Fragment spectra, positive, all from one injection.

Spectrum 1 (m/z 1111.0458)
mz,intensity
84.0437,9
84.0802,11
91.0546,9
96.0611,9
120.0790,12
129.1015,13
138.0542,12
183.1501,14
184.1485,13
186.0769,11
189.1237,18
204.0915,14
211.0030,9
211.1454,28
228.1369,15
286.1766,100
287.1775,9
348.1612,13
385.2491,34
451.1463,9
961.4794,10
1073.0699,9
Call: Low-mass fragments fit 91.0546 C7H7+, 84.0802 C5H10N+. No confident formula. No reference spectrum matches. Elutes at 3.6 min.

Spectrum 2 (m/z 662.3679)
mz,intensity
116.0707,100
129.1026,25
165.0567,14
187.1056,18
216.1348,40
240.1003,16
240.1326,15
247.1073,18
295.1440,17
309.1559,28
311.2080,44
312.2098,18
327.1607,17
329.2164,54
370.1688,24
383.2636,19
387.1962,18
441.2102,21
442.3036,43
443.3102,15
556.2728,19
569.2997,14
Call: Low-mass fragments fit 116.0707 C5H10NO2+. No confident formula. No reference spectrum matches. Elutes at 3.0 min.

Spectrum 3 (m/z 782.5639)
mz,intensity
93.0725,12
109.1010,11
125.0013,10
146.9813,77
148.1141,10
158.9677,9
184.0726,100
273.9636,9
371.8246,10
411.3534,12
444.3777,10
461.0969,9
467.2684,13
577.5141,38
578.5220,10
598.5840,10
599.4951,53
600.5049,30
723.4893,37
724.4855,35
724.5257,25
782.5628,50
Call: Best ion formula, uncertain: C42H82NNaO8P+. Likely class: Glycerophospholipids. Elutes at 9.1 min.
Peaks: 109.1010 = C8H13+; 146.9813 = C2H5NaO4P+; 723.4893 = C39H73NaO8P+ (loss of C3H9N); 724.4855 = C38H72NNaO8P+ (loss of C4H10); 782.5628 = C42H82NNaO8P+ precursor

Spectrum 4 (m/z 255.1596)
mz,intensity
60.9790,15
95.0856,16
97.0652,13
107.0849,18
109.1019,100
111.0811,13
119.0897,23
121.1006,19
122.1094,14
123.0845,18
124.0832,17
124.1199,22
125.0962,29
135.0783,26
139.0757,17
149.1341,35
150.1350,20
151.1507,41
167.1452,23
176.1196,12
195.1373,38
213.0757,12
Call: Likely formula C14H22O4 ([M+H]+, ion C14H23O4+). Elutes at 5.0 min.
Peaks: 95.0856 = C7H11+; 97.0652 = C6H9O+; 107.0849 = C8H11+; 109.1019 = C8H13+; 111.0811 = C7H11O+; 121.1006 = C9H13+; 125.0962 = C8H13O+; 139.0757 = C8H11O2+; 149.1341 = C11H17+; 167.1452 = C11H19O+ (loss of C3H4O3); 195.1373 = C12H19O2+ (loss of C2H4O2)

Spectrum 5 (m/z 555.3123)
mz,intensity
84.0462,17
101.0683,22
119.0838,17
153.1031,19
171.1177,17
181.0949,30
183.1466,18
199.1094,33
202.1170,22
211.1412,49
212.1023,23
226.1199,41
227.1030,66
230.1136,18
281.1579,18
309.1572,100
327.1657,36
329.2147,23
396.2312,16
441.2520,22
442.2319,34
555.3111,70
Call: Low-mass fragments fit 171.1177 C13H15+, 84.0462 C4H6NO+. Often a marker: 84.0462 (glutamate or glutamine fragment); isomers are possible. No confident formula. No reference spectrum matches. Elutes at 2.5 min.

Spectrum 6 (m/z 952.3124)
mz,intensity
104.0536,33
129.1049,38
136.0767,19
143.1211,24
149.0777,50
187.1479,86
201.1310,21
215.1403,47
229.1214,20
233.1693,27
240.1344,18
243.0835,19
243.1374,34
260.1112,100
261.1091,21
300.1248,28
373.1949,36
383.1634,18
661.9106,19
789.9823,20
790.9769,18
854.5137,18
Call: No confident formula. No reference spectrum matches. Elutes at 4.0 min.

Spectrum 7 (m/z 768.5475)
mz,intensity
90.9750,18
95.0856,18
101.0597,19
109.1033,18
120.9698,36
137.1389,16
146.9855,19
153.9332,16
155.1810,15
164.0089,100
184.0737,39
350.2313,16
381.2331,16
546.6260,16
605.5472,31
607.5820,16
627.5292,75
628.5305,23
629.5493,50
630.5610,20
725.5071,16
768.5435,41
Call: Best ion formula, uncertain: C41H80NNaO8P+. Likely class: Glycerophospholipids. This ion alone may not settle the call. Elutes at 9.7 min.
Peaks: 95.0856 = C7H11+; 101.0597 = C5H9O2+; 120.9698 = C2H2O4P+; 146.9855 = C4H4O4P+; 155.1810 = C11H23+; 164.0089 = C2H8NNaO4P+; 629.5493 = C39H74NaO4+; 630.5610 = C37H77NO4P+; 725.5071 = C39H75NaO8P+ (loss of C2H5N)

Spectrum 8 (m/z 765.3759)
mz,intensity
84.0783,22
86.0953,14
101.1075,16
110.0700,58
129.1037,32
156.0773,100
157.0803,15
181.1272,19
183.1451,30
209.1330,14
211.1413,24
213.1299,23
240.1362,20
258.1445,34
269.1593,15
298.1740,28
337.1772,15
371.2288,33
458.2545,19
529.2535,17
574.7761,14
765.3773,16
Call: Low-mass fragments fit 101.1075 C5H13N2+, 86.0953 C5H12N+. No confident formula. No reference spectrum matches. Elutes at 3.1 min.

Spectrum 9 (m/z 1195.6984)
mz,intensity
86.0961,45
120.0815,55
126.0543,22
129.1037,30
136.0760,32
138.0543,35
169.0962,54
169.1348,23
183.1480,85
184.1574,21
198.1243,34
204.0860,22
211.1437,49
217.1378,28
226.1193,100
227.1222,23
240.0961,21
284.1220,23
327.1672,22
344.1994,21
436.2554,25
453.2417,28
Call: Low-mass fragments fit 129.1037 C6H13N2O+, 120.0815 C8H10N+, 86.0961 C5H12N+. Often a marker: 120.0815 (phenylalanine immonium), 86.0961 (leucine or isoleucine immonium); isomers are possible. No confident formula. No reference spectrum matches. Elutes at 5.0 min.

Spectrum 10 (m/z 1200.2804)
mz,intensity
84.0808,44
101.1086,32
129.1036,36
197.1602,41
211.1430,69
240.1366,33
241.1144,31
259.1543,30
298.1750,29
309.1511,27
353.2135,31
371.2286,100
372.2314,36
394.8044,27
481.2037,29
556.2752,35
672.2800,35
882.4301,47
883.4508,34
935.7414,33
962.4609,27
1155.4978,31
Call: Low-mass fragments fit 101.1086 C5H13N2+, 84.0808 C5H10N+. Often a marker: 84.0808 (lysine or pipecolate immonium); isomers are possible. No confident formula. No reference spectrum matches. Elutes at 3.4 min.

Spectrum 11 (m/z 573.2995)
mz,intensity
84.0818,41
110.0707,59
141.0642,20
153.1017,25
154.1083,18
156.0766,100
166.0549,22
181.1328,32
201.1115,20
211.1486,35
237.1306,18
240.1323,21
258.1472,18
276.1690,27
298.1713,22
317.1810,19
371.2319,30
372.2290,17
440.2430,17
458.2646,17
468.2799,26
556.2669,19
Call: Best ion formula, uncertain: C26H42N6NaO7+. This ion alone may not settle the call. Elutes at 3.1 min.
Peaks: 84.0818 = C5H10N+; 141.0642 = C4H10N2NaO2+; 156.0766 = C6H10N3O2+; 211.1486 = C16H19+

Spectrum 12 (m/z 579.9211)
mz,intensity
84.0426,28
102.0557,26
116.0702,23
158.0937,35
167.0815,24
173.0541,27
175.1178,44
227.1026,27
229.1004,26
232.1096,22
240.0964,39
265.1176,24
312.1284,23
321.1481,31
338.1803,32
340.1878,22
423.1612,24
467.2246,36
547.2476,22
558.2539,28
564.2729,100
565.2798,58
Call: Low-mass fragments fit 116.0702 C5H10NO2+, 102.0557 C4H8NO2+. No confident formula. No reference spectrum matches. Elutes at 2.7 min.

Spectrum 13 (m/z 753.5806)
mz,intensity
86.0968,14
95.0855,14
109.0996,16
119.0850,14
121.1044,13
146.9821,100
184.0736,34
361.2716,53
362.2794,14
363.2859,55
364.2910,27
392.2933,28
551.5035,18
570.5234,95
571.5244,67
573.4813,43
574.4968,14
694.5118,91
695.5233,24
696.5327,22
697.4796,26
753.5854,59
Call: Neutral losses: C3H9N to 694.5118. Low-mass fragments fit 86.0968 C5H12N+. No confident formula. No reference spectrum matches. Elutes at 8.9 min.

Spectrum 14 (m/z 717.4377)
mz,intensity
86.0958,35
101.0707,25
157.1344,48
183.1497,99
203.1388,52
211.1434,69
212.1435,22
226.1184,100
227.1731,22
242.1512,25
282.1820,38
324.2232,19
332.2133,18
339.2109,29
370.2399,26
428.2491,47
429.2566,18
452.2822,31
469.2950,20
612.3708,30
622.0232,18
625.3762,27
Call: Low-mass fragments fit 101.0707 C4H9N2O+, 86.0958 C5H12N+. Often a marker: 86.0958 (leucine or isoleucine immonium); isomers are possible. No confident formula. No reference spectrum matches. Elutes at 4.0 min.

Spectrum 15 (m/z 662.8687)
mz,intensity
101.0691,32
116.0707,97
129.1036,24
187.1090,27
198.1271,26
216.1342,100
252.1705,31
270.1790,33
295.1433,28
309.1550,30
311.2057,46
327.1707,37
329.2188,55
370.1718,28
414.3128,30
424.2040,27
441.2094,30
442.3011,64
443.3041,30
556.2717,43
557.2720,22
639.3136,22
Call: Low-mass fragments fit 116.0707 C5H10NO2+. No confident formula. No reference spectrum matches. Elutes at 3.0 min.

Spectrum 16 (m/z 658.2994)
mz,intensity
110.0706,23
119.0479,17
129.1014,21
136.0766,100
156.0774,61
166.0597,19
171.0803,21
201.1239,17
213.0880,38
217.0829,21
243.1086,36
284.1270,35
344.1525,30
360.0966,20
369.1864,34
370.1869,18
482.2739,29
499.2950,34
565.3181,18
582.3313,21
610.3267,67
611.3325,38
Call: No confident formula. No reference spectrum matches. Elutes at 3.0 min.

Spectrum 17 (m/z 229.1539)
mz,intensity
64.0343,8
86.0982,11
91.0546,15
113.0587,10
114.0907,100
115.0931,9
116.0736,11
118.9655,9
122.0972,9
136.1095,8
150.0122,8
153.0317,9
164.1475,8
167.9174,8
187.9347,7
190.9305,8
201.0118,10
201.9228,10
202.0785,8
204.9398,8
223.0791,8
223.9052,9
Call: Best ion formula, uncertain: C11H21N2O3+. This scan alone may not settle the call. Elutes at 1.0 min.
Peaks: 86.0982 = C5H12N+; 91.0546 = C7H7+; 113.0587 = C6H9O2+; 114.0907 = C6H12NO+; 122.0972 = C8H12N+

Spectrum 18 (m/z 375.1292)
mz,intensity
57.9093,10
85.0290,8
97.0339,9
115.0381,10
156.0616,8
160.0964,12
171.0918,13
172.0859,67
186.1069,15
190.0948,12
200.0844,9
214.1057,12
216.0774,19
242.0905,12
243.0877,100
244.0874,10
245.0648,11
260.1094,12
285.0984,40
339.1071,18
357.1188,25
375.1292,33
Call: Best ion formula, uncertain: C17H19N4O6+. Elutes at 2.9 min.
Ranked candidates for C17H18N4O6 [M+H]+: Vitamin B2 aldehyde, Cc1cc2nc3c(=O)[nH]c(=O)nc-3n(CC(O)C(O)C(O)C=O)c2cc1C 0.22; 1-(a-ribofuranosyl)-lumichrome, Cc1cc2nc3c(=O)[nH]c(=O)n(C4OC(CO)C(O)C4O)c3nc2cc1C 0.07; Cc1cc2nc3c(=O)[nH]c(=O)nc-3n(CC(O)C(O)C(=O)CO)c2cc1C 0.04; Cc1cc2nc3c(=O)[nH]c(=O)nc-3n(CC(O)C(=O)C(O)CO)c2cc1C (in silico) 0.03; not listed 0.64
Peaks: 85.0290 = C4H5O2+; 160.0964 = C7H14NO3+; 171.0918 = C11H11N2+; 172.0859 = C10H10N3+; 216.0774 = C11H10N3O2+; 243.0877 = C12H11N4O2+; 244.0874 = C16H10N3+; 285.0984 = C14H13N4O3+ (loss of C3H6O3); 339.1071 = C17H15N4O4+ (loss of 2 H2O); 357.1188 = C17H17N4O5+ (loss of H2O); 375.1292 = C17H19N4O6+ precursor

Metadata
Sample origin: Homo sapiens
Instrument: maXis
Study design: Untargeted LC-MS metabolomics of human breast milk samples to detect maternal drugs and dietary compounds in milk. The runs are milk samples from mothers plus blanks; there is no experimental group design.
Method: RPLC positive mode, maXis impact HD
Material: breast milk
Data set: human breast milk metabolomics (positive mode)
Keywords: breast milk, prenatal, drugs
